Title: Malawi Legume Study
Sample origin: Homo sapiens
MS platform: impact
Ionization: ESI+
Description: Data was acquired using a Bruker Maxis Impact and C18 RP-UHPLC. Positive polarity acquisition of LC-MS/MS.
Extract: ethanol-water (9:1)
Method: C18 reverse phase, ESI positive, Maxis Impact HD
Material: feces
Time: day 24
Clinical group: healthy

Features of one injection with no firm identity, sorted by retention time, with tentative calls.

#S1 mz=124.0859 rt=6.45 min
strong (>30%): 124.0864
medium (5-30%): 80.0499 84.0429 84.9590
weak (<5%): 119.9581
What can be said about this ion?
The ion is C6H10N3+. This scan alone may not settle the call.

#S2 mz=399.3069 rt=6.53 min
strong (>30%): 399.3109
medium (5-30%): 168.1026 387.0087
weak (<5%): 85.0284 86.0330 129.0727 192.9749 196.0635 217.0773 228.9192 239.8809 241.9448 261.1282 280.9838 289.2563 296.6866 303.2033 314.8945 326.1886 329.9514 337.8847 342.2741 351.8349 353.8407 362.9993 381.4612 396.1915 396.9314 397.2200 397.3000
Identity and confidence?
Best ion formula, uncertain: C21H44NaO5+. This ion alone may not settle the call.

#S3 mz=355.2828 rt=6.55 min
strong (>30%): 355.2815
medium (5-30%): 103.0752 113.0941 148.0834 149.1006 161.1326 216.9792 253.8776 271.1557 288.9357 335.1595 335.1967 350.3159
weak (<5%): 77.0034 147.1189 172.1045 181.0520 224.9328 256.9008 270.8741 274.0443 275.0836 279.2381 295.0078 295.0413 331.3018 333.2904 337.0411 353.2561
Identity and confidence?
Best ion formula, uncertain: C21H39O4+. This scan alone may not settle the call.

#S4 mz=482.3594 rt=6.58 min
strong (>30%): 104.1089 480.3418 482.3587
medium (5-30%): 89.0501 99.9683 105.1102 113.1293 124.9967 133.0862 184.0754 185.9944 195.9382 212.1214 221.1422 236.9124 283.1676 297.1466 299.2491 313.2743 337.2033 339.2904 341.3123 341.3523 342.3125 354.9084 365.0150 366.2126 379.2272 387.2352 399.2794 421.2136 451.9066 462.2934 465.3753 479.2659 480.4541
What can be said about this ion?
The ion is C24H53NO6P+. This scan alone may not settle the call.

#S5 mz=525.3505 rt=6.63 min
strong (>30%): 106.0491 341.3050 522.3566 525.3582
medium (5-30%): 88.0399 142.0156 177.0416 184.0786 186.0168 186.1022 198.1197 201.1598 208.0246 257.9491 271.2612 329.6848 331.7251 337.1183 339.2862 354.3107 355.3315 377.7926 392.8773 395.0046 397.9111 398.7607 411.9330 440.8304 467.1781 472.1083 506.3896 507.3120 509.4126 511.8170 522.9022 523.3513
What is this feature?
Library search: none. Formula: undetermined. By mass alone: 106.0491 C3H8NO3+, 88.0399 C3H6NO2+.

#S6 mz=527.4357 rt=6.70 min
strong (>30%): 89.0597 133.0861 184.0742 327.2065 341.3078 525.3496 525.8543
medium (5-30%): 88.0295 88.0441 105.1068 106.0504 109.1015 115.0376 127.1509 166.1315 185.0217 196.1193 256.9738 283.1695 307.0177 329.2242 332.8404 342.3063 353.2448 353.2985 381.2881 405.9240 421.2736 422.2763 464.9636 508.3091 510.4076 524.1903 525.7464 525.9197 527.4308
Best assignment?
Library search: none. Formula: undetermined. Mass differences fit NH3 to 510.4076. By mass alone: 109.1015 C8H13+, 106.0504 C3H8NO3+, 89.0597 C4H9O2+. Possible markers: 89.0597 (polyethylene glycol unit).

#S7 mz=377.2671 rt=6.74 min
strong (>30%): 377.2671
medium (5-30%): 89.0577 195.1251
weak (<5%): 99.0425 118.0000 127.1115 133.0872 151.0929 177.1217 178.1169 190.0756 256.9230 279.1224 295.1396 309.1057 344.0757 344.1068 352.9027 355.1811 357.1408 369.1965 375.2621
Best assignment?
Best ion formula, uncertain: C23H37O4+. This scan alone may not settle the call.

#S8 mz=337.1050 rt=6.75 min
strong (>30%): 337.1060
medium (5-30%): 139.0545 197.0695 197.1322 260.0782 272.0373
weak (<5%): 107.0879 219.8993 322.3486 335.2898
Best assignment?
The ion is C18H18NaO5+. This ion alone may not settle the call.

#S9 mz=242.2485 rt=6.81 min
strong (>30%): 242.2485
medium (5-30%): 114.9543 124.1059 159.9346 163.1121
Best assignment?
Best ion formula, uncertain: C15H32NO+. This scan alone may not settle the call.

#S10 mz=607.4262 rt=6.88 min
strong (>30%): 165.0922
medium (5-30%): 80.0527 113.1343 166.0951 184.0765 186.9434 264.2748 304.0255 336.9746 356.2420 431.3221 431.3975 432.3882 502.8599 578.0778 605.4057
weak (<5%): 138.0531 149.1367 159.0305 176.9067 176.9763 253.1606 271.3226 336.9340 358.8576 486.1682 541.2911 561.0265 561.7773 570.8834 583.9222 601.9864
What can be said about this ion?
Best ion formula, uncertain: C35H59O8+. This scan alone may not settle the call. Confidence 0.87.
Peaks:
- 165.0922: C10H13O2+
- 253.1606: C18H21O+

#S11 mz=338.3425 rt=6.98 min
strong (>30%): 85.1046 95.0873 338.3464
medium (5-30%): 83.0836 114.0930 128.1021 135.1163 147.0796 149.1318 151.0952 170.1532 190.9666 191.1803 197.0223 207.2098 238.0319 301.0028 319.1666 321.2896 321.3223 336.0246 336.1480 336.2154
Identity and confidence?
The ion is C22H44NO+. This scan alone may not settle the call.

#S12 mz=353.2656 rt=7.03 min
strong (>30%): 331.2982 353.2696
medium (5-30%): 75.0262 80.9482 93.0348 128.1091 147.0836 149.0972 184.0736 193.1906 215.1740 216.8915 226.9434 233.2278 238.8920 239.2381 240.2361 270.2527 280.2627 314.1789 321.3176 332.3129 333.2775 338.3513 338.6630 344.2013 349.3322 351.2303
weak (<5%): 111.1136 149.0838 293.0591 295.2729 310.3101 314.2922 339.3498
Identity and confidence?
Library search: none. Formula: undetermined. By mass alone: 149.0972 C10H13O+, 93.0348 C6H5O+.

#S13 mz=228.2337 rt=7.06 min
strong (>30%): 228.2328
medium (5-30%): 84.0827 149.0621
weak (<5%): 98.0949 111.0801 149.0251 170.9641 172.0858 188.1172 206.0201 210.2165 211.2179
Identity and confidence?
The ion is C14H30NO+. This scan alone may not settle the call.

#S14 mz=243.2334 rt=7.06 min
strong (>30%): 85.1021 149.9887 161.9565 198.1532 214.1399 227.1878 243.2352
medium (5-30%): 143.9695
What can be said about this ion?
Best ion formula, uncertain: C15H31O2+. This scan alone may not settle the call.

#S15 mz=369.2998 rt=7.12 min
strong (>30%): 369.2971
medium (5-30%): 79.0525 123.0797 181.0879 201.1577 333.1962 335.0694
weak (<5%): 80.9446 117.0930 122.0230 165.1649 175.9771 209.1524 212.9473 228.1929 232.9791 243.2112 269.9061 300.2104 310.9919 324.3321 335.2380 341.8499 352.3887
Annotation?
Best ion formula, uncertain: C22H41O4+. This scan alone may not settle the call.
